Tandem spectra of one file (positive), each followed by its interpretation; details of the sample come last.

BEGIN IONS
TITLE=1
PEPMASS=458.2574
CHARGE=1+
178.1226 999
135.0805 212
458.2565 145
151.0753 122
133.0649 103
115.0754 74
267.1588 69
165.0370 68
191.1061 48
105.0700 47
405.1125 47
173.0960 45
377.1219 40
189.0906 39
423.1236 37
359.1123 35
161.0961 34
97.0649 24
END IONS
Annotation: Ranked ion formulas (unconfirmed): C23H40NO6S+ (score 0.68, explains 77%). The first would be C23H39NO6S as [M+H]+. If C23H40NO6S+: fragment formulas: 267.1588 C15H23O4+, 191.1061 C12H15O2+, 178.1226 C11H16NO+, 173.0960 C12H13O+, 165.0370 C9H9OS+, 151.0753 C9H11O2+, 135.0805 C9H11O+, 133.0649 C9H9O+, 115.0754 C6H11O2+, 105.0700 C8H9+. tR 3.6 min.

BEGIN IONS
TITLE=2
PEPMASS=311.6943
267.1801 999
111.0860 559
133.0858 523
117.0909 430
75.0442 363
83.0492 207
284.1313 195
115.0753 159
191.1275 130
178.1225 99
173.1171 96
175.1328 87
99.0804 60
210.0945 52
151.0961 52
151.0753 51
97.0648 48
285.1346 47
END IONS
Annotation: Small ions: 99.0804 C6H11O+, 83.0492 C5H7O+, 75.0442 C3H7O2+. tR 3.7 min.

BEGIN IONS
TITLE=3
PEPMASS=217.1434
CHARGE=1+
83.0493 999 C5H7O+
141.0909 535 C8H13O2+
101.0597 130 C5H9O2+
87.0441 114 C4H7O2+
85.0285 78 C4H5O2+
85.0649 74 C5H9O+
127.0753 71 C7H11O2+
97.0648 55 C6H9O+
93.0698 38
81.0699 37
95.0856 36
111.0802 35
171.1157 31
143.1063 29
129.0907 29
157.1010 26
139.0752 22
176.0822 21
END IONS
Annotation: Likely formula C11H20O4 ([M+H]+, ion C11H21O4+). (p = 0.83). tR 3.9 min.
Chance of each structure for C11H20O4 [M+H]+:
  2,2-bis(prop-2-enoxymethyl)propane-1,3-diol, C=CCOCC(CO)(CO)COCC=C 0.06
  1,6-dihydroxyhexyl 2-methylbut-2-enoate, CC=C(C)C(=O)OC(O)CCCCCO 0.04
  Phomonol, CCCC1CC(O)C(O)C(CC(C)=O)O1 0.04
  other 0.86

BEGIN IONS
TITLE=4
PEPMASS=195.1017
195.1007 999 C11H15O3+ (precursor)
149.0962 191 C10H13O+
150.0632 101
122.0718 86 C8H10O+•
163.0392 61
136.0472 38
89.0057 32
149.0599 32 C9H9O2+
135.0805 31 C9H11O+
136.0866 30
121.0645 29 C8H9O+
153.0911 28 C9H13O2+
89.0596 24
135.0440 20 C8H7O2+
119.0162 19
168.0733 19
136.0752 13
138.0657 13
END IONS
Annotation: Likely formula C11H14O3 ([M+H]+, ion C11H15O3+). (p = 0.89). tR 1.0 min.
Chance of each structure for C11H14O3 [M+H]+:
  Anisyl propionate, CCC(=O)OCc1ccc(OC)cc1 0.14
  other 0.86

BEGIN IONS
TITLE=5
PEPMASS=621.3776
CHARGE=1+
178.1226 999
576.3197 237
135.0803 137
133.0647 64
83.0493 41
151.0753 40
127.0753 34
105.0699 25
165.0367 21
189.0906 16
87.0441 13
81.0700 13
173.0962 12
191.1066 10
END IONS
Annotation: Neutral losses: C2H7N to 576.3197. Small ions: 135.0803 C9H11O+. tR 3.7 min.

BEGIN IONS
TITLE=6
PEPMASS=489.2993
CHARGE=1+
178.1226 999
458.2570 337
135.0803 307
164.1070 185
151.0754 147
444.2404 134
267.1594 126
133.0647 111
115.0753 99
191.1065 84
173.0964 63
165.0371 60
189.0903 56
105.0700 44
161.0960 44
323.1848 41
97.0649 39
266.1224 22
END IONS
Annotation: Neutral losses: CH5N to 458.2570, C2H7N to 444.2404. Small ions: 164.1070 C10H14NO+, 135.0803 C9H11O+, 115.0753 C6H11O2+. Ranked ion formulas (unconfirmed): C24H45N2O6S+ (score 0.39, explains 98%). tR 3.6 min.

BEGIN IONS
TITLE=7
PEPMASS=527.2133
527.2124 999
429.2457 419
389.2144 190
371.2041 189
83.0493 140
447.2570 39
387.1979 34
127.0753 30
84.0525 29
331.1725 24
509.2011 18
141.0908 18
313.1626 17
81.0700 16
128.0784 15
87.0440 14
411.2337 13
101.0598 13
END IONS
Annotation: Ranked ion formulas (unconfirmed): C26H39O7S2+ (score 0.67, explains 88%). The first would be C26H38O7S2 as [M+H]+. If C26H39O7S2+: peaks explained: 509.2011 C26H37O6S2+, 447.2570 C26H39O4S+, 429.2457 C26H37O3S+, 389.2144 C23H33O3S+, 387.1979 C23H31O3S+, 371.2041 C23H31O2S+, 331.1725 C20H27O2S+, 141.0908 C8H13O2+, 127.0753 C7H11O2+, 83.0493 C5H7O+. tR 4.2 min.

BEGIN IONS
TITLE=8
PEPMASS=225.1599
180.1017 999 C10H14NO2+
194.1174 794 C11H16NO2+
149.0594 195
135.0439 142
135.0030 74
121.1010 72 C9H13+
116.9924 70
121.0645 67 C8H9O+
124.8716 66
119.0858 60 C9H11+
111.0811 59 C7H11O+
165.0907 56 C10H13O2+
127.0391 54
123.0807 54 C8H11O+
164.9202 54
109.0648 53 C7H9O+
207.1021 49
137.0961 47 C9H13O+
END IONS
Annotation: Best ion formula, uncertain: C12H21N2O2+. (p = 0.78). tR 0.6 min.
Chance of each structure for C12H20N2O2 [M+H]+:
  2,5-bis[(dimethylamino)methyl]benzene-1,4-diol, CN(C)Cc1cc(O)c(CN(C)C)cc1O 0.36
  other 0.64

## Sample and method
Source given for the study: environmental samples
Instrument: Q Exactive
Preparation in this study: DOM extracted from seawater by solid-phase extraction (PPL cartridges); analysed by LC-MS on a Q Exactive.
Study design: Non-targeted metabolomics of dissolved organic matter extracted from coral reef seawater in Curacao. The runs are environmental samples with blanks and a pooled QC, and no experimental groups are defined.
Setting: coral reef
Extract: solid-phase extraction (PPL)
Method: Q Exactive LC-MS
Material: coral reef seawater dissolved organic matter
Study: DOM - Curacao Coral Reef
Keywords: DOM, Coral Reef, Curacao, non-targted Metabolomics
